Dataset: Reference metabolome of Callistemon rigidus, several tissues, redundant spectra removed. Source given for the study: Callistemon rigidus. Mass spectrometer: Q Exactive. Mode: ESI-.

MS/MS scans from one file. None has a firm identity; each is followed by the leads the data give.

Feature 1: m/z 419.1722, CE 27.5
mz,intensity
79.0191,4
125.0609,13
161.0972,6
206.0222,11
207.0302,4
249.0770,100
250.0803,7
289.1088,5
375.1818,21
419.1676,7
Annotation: Mass differences fit CO2 to 375.1818. Fragments with one fitting formula: 125.0609 C7H9O2-. No formula scored well. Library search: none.

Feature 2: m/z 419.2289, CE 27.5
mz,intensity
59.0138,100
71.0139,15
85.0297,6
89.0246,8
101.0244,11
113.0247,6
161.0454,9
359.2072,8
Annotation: Best ion formula, uncertain: C20H35O9-.
Assigned peaks: m/z 59.0138 C2H3O2-; m/z 71.0139 C3H3O2-; m/z 85.0297 C4H5O2-; m/z 89.0246 C3H5O3-; m/z 101.0244 C4H5O3-; m/z 113.0247 C5H5O3-; m/z 161.0454 C6H9O5-; m/z 359.2072 C18H31O7- (loss of C2H4O2)

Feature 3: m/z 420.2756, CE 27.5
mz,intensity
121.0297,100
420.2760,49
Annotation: Best ion formula, uncertain: C24H38NO5-.
Assigned peaks: m/z 121.0297 C7H5O2-; m/z 420.2760 C24H38NO5- precursor

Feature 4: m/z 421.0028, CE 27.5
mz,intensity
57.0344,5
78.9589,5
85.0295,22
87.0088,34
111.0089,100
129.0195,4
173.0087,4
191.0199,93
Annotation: Fragments with one fitting formula: 111.0089 C5H3O3-, 87.0088 C3H3O3-, 85.0295 C4H5O2-, 57.0344 C3H5O-. No formula scored well. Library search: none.

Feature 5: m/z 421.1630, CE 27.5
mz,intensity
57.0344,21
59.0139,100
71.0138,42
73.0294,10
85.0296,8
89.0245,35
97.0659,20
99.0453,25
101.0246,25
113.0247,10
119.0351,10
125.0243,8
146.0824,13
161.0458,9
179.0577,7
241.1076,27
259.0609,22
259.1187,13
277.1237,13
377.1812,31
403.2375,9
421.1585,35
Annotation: Fragments with one fitting formula: 161.0458 C6H9O5-, 146.0824 C6H12NO3-, 125.0243 C6H5O3-, 119.0351 C4H7O4-, 113.0247 C5H5O3-, 101.0246 C4H5O3-, 99.0453 C5H7O2-, 97.0659 C6H9O-, 89.0245 C3H5O3-, 85.0296 C4H5O2-, 73.0294 C3H5O2-, 71.0138 C3H3O2-, 59.0139 C2H3O2-, 57.0344 C3H5O-. Commonly read as 89.0245 (lactate), though other structures fit. No formula scored well. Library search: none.

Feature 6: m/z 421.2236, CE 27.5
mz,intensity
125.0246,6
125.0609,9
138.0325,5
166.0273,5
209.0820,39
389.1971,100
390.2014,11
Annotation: Best ion formula, uncertain: C23H33O7-.
Assigned peaks: m/z 125.0246 C6H5O3-; m/z 125.0609 C7H9O2-; m/z 209.0820 C11H13O4-; m/z 389.1971 C22H29O6- (loss of CH4O)

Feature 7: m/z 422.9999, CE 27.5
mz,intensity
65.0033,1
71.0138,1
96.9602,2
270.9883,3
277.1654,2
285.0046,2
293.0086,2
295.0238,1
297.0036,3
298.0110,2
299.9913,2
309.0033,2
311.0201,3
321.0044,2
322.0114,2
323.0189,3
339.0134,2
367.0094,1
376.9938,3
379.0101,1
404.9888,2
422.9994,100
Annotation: Mass differences fit H2O to 404.9888, CO2 to 379.0101, CH2O2 to 376.9938. Fragments with one fitting formula: 71.0138 C3H3O2-. No formula scored well. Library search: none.

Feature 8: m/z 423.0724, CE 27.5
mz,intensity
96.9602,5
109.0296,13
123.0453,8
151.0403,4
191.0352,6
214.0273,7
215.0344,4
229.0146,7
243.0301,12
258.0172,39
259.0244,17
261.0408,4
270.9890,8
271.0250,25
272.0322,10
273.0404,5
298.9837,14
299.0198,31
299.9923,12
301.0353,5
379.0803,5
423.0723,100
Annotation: [M-H]- of C22H16O9; a weak lead is O=c1oc2cc(O)c3c(c2c2cc(O)c(O)cc12)OC(c1ccc(O)c(O)c1)C(O)C3 or something close to it.
Assigned peaks: m/z 109.0296 C6H5O2-; m/z 123.0453 C7H7O2-; m/z 151.0403 C8H7O3-; m/z 191.0352 C10H7O4-; m/z 215.0344 C12H7O4-; m/z 243.0301 C13H7O5-; m/z 259.0244 C13H7O6-; m/z 261.0408 C13H9O6-; m/z 272.0322 C14H8O6-•; m/z 273.0404 C14H9O6-; m/z 301.0353 C15H9O7-; m/z 423.0723 C22H15O9- precursor
Chance of each structure for C22H16O9 [M-H]-: O=c1oc2cc(O)c3c(c2c2cc(O)c(O)cc12)OC(c1ccc(O)c(O)c1)C(O)C3: 0.39; something else: 0.61
